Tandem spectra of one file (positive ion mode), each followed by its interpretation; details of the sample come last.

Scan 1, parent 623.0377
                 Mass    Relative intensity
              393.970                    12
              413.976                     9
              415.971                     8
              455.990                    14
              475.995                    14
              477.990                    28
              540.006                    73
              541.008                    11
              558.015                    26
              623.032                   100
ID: Likely inorganic or metal-containing ion. This scan alone may not settle the call. It comes off at 4.3 min.

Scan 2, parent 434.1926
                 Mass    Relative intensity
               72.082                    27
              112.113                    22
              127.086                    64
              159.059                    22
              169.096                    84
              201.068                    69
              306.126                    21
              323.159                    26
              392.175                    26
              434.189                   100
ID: C17H32N5O4S2+; most likely C17H31N5O4S2 as [M+H]+. No structure assigned. It comes off at 1.0 min.
Fragment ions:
- 72.082 C4H10N+
- 112.113 C7H14N+
- 127.086 C6H11N2O+
- 159.059 C6H11N2OS+
- 169.096 C8H13N2O2+
- 306.126 C15H20N3O2S+ (loss of C2H12N2O2S)
- 323.159 C12H27N4O2S2+ (loss of C5H5NO2)
- 392.175 C15H30N5O3S2+ (loss of C2H2O)
- 434.189 C17H32N5O4S2+ (precursor)

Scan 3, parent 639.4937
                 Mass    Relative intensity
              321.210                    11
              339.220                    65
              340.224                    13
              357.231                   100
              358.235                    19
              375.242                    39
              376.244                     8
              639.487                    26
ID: Ion formula probably C36H67N2O7+. The call may need more than this one scan. It comes off at 7.5 min.

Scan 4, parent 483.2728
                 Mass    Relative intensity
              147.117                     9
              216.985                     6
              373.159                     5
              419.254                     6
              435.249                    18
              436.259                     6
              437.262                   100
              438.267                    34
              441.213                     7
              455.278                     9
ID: Precursor loses CH2O2 to 437.262. By mass alone: 147.117 C11H15+. Tentative formulas, best first: C24H39N2O8+ (93% of fragment height). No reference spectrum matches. It comes off at 6.3 min.

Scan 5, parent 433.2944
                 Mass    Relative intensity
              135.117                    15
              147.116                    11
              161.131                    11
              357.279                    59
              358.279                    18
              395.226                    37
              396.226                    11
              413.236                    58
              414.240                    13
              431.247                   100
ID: Ion formula probably C24H42NaO5+. Another ion of the same compound would help confirm this. Much of the strong signal is not assigned to this ion. It comes off at 6.3 min.

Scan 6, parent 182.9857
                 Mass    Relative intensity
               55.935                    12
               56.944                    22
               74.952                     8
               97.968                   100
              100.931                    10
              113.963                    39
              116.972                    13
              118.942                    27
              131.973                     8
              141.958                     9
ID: Likely inorganic or metal-containing ion. It comes off at 1.8 min.

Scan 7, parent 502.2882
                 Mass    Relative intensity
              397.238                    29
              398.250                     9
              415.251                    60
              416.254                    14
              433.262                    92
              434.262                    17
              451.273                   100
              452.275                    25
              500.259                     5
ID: Tentative formulas, best first: C25H44NO7S+ (91% of fragment height). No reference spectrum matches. It comes off at 7.3 min.

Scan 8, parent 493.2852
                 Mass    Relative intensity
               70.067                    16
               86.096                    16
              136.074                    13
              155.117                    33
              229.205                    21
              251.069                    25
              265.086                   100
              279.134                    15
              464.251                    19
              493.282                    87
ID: C28H37N4O4+; most likely C28H36N4O4 as [M+H]+. No structure assigned. It comes off at 3.4 min.
Fragment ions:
- 70.067 C4H8N+
- 86.096 C5H12N+
- 136.074 C8H10NO+
- 155.117 C8H15N2O+
- 251.069 C16H11O3+
- 265.086 C17H13O3+
- 464.251 C27H34N3O4+ (loss of CH3N)
- 493.282 C28H37N4O4+ (precursor)
Ranked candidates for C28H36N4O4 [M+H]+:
- 0.27 O=C1C2c3cc(ccc3OC2c2ccc(O)cc2)C2CC(O)=NCCCN1CCCCNCCCN2
- 0.15 O=C1CC2NCCCNCCCCN(CCCN1)C(=O)C=Cc1ccc(O)c(c1)Oc1ccc2cc1
- 0.14 O=C1CC2NCCCNCCCCN(CCCN1)C(=O)C1c3c(cccc32)OC1c1ccc(O)cc1
- 0.44 not listed

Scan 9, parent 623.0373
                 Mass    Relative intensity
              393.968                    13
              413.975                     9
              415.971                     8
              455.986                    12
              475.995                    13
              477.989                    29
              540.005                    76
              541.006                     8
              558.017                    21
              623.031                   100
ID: Likely inorganic or metal-containing ion. This scan alone may not settle the call. It comes off at 3.8 min.

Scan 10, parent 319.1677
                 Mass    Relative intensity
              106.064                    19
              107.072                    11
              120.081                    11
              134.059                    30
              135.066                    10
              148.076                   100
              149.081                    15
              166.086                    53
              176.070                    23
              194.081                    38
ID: C17H23N2O4+; most likely C17H22N2O4 as [M+H]+. No structure assigned. It comes off at 4.1 min.
Fragment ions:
- 106.064 C7H8N+
- 120.081 C8H10N+ (loss of C9H13NO4)
- 134.059 C8H8NO+ (loss of C9H15NO3)
- 135.066 C5H11O4+ (loss of C12H12N2)
- 148.076 C9H10NO+ (loss of C8H13NO3)
- 166.086 C9H12NO2+ (loss of C8H11NO2)
- 176.070 C10H10NO2+ (loss of C7H13NO2)
- 194.081 C10H12NO3+ (loss of C7H11NO)

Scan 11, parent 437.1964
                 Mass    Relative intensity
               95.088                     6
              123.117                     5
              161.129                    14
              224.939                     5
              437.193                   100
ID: Tentatively Eplerenone, COC(=O)C1CC2=CC(=O)CCC2(C)C23OC2CC2(C)C(CCC24CCC(=O)O4)C13 (C24H30O6, [M+Na]+). This scan alone may not settle the call. It comes off at 6.1 min.
Fragment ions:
- 123.117 C9H15+
- 437.193 C24H30NaO6+ (precursor)
Ranked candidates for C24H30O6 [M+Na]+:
- 0.63 Eplerenone, COC(=O)C1CC2=CC(=O)CCC2(C)C23OC2CC2(C)C(CCC24CCC(=O)O4)C13
- 0.37 not listed

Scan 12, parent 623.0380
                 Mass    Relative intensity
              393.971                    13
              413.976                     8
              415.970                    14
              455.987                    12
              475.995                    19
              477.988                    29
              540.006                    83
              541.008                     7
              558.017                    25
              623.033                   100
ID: Likely inorganic or metal-containing ion. This scan alone may not settle the call. It comes off at 7.5 min.

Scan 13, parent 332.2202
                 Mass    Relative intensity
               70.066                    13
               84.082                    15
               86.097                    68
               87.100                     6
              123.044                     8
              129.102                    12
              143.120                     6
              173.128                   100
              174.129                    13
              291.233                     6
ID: C15H30N3O5+; most likely C15H29N3O5 as [M+H]+. No structure assigned. It comes off at 3.3 min.
Fragment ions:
- 70.066 C4H8N+
- 84.082 C5H10N+
- 86.097 C5H12N+
- 123.044 C7H7O2+
- 129.102 C6H13N2O+
- 173.128 C8H17N2O2+ (loss of C7H13NO3)
Ranked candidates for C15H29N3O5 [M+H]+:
- 0.08 Ser-Leu-Leu, CC(C)CC(NC(=O)C(CC(C)C)NC(=O)C(N)CO)C(=O)O
- 0.05 Ser-Leu-Ile, CCC(C)C(NC(=O)C(CC(C)C)NC(=O)C(N)CO)C(=O)O
- 0.05 Ser-Ile-Ile, CCC(C)C(NC(=O)C(NC(=O)C(N)CO)C(C)CC)C(=O)O
- 0.04 Ser-Ile-Leu, CCC(C)C(NC(=O)C(N)CO)C(=O)NC(CC(C)C)C(=O)O
- 0.78 not listed

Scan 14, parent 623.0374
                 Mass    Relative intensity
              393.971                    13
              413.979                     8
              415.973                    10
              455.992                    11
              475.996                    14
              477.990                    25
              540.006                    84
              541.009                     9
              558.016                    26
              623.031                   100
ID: Likely inorganic or metal-containing ion. This scan alone may not settle the call. It comes off at 2.2 min.

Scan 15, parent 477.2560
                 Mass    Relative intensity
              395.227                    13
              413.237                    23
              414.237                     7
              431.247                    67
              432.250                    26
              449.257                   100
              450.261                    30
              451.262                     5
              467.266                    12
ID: Precursor loses CO to 449.257, CH2O2 to 431.247, CH2O2 + H2O to 413.237. No formula scored well. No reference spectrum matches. It comes off at 6.2 min.

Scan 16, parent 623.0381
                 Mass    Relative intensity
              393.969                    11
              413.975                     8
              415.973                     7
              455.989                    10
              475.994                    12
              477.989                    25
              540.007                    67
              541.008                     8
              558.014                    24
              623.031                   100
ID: Likely inorganic or metal-containing ion. This scan alone may not settle the call. It comes off at 6.9 min.

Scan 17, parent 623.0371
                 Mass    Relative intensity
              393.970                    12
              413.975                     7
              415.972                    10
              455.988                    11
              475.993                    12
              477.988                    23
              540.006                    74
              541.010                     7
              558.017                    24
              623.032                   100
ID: Likely inorganic or metal-containing ion. This scan alone may not settle the call. It comes off at 1.2 min.

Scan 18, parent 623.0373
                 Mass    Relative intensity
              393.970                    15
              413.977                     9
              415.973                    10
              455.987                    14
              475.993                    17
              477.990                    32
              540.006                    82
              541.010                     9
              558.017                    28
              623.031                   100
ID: Likely inorganic or metal-containing ion. This scan alone may not settle the call. It comes off at 0.6 min.

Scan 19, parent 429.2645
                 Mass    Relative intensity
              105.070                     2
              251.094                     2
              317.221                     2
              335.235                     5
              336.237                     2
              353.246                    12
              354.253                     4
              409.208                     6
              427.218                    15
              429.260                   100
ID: The ion is C24H38NaO5+. Likely class: Steroids and steroid derivatives. It comes off at 5.1 min.
Fragment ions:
- 105.070 C8H9+
- 429.260 C24H38NaO5+ (precursor)

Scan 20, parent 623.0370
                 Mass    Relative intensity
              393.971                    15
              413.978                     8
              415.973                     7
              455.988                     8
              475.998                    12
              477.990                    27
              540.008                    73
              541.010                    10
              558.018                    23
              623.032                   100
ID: No formula scored well. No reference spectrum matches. It comes off at 2.7 min.

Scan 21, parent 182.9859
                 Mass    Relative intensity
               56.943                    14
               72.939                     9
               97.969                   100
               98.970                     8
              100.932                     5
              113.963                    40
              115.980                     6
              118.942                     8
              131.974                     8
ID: Likely inorganic or metal-containing ion. It comes off at 0.2 min.

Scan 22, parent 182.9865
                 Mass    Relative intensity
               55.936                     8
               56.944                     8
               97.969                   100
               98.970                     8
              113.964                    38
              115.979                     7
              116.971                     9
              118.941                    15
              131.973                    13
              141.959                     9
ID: Likely inorganic or metal-containing ion. It comes off at 1.2 min.

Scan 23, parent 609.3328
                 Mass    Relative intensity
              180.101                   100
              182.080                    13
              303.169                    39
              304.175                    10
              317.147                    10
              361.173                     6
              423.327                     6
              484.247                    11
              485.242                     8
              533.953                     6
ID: C33H45N4O7+; most likely C33H44N4O7 as [M+H]+. No structure assigned. It comes off at 4.8 min.
Fragment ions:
- 180.101 C10H14NO2+
- 182.080 C9H12NO3+
- 303.169 C17H23N2O3+
Ranked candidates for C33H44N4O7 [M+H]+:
- 0.30 CCC1=C(C)C(Cc2[nH]c(Cc3[nH]c(CC4NC(=O)C(C)=C4CCO)c(C)c3CCC(=O)O)c(CCC(=O)O)c2C)NC1=O
- 0.04 CC=C1C(=O)NC(Cc2[nH]c(Cc3[nH]c(=CC4NC(=O)C(C)C4CC)c(=CO)c3CCC(=O)O)c(CCC(=O)O)c2C)C1C
- 0.04 CCC1C(=O)NC(Cc2[nH]c(Cc3[nH]c(C=C4NC(=O)C(C)C4CC)c(C)c3CCC(=O)O)c(CCC(=O)O)c2C)C1=CO
- 0.62 not listed

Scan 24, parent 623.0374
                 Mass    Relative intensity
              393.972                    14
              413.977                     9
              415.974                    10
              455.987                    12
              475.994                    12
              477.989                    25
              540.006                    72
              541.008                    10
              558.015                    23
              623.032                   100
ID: Likely inorganic or metal-containing ion. This scan alone may not settle the call. It comes off at 6.4 min.

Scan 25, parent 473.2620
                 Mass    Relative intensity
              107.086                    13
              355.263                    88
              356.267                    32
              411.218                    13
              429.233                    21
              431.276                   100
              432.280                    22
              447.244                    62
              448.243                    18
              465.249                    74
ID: Ion formula probably C24H41O7S+. This scan alone may not settle the call. It comes off at 5.4 min.

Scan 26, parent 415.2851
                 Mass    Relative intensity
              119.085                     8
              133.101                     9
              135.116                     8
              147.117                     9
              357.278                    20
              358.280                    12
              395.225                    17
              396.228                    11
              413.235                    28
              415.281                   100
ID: The ion is C24H40NaO4+. Likely class: Steroids and steroid derivatives. It comes off at 6.2 min.
Fragment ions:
- 119.085 C9H11+
- 133.101 C10H13+
- 147.117 C11H15+
- 415.281 C24H40NaO4+ (precursor)

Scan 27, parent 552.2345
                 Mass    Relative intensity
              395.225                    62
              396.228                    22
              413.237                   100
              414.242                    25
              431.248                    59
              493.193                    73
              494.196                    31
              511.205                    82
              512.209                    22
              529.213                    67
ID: No formula scored well. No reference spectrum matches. It comes off at 5.2 min.

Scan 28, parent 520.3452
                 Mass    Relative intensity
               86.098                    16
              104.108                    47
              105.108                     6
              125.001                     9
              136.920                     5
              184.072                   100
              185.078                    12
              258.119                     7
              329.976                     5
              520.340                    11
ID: C26H51NO7P+; most likely C26H50NO7P as [M+H]+. No structure assigned. Likely class: Glycerophospholipids. It comes off at 6.5 min.
Fragment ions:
- 104.108 C5H14NO+
- 125.001 C2H6O4P+
- 184.072 C5H15NO4P+
- 520.340 C26H51NO7P+ (precursor)

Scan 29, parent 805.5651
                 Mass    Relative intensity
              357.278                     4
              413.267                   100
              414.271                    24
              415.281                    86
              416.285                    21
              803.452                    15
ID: [M+Na]+ of C48H78O8; a weak lead is CC(CCC(=O)O)C1CCC2C3C(O)CC4CC(OC(=O)CCC(C)C5CCC6C7C(O)CC8CC(O)CCC8(C)C7CC(O)C56C)CCC4(C)C3CCC12C or something close to it. Another ion of the same compound would help confirm this. It comes off at 5.9 min.

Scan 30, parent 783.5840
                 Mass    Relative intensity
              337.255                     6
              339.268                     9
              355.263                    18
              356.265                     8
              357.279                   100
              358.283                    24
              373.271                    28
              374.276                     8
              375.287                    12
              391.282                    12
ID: [M+H]+ of C48H78O8; a weak lead is CC(CCC(=O)O)C1CCC2C3C(O)CC4CC(OC(=O)CCC(C)C5CCC6C7C(O)CC8CC(O)CCC8(C)C7CC(O)C56C)CCC4(C)C3CCC12C or something close to it. It comes off at 5.9 min.
Fragment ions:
- 339.268 C24H35O+
- 355.263 C24H35O2+
- 357.279 C24H37O2+
- 373.271 C24H37O3+
- 375.287 C24H39O3+
- 391.282 C24H39O4+
Ranked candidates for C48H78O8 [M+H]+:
- 0.38 CC(CCC(=O)O)C1CCC2C3C(O)CC4CC(OC(=O)CCC(C)C5CCC6C7C(O)CC8CC(O)CCC8(C)C7CC(O)C56C)CCC4(C)C3CCC12C
- 0.10 CC(CCC(=O)OC1CCC2(C)C(C1)CC(O)C1C2CC(O)C2(C)C(C(C)CCC(=O)O)CCC12)C1CCC2C3CCC4CC(O)CCC4(C)C3CC(O)C12C
- 0.07 CC(CCC(=O)OC1CCC2(C)C(C1)CC(O)C1C2CC(O)C2(C)C(C(C)CCC(=O)O)CCC12)C1CCC2C3C(O)CC4CC(O)CCC4(C)C3CCC12C
- 0.45 not listed

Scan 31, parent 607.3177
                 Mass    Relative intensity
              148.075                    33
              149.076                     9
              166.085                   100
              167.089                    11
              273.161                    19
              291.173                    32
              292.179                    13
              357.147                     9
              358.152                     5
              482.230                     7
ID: C33H43N4O7+; most likely C33H42N4O7 as [M+H]+. No structure assigned. It comes off at 5.1 min.
Fragment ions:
- 148.075 C9H10NO+
- 166.085 C9H12NO2+
- 291.173 C21H23O+
- 358.152 C22H20N3O2+

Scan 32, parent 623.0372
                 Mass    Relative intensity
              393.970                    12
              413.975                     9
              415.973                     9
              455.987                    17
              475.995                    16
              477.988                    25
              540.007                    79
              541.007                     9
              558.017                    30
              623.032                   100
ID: Likely inorganic or metal-containing ion. This scan alone may not settle the call. It comes off at 1.7 min.

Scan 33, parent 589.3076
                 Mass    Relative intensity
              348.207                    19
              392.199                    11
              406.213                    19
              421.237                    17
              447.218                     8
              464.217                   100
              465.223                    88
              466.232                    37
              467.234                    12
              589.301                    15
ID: C33H41N4O6+; most likely C33H40N4O6 as [M+H]+. No structure assigned. It comes off at 4.8 min.
Fragment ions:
- 348.207 C22H26N3O+
- 465.223 C28H33O6+ (loss of C5H8N4)
- 589.301 C33H41N4O6+ (precursor)
Ranked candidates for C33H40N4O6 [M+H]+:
- 0.13 CC=C1C(=CC2=NC(=Cc3[nH]c(CC4NC(=O)C(CC)=C4C)c(C)c3CCC(=O)O)C(CCC(=O)O)=C2C)NC(=O)C1C (in silico)
- 0.87 not listed

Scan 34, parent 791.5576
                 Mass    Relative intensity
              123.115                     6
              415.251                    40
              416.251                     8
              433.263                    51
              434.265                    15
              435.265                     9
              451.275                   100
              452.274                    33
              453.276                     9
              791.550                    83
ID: Ion formula probably C48H80KO6+. Another ion of the same compound would help confirm this. Much of the strong signal is not assigned to this ion. It comes off at 7.3 min.

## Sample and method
Species: Homo sapiens
MS platform: maXis
Study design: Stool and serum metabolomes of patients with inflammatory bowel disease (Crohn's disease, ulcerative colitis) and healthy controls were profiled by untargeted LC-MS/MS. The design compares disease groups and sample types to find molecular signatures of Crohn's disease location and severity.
Clinical group: Crohn's disease
Material: feces
Data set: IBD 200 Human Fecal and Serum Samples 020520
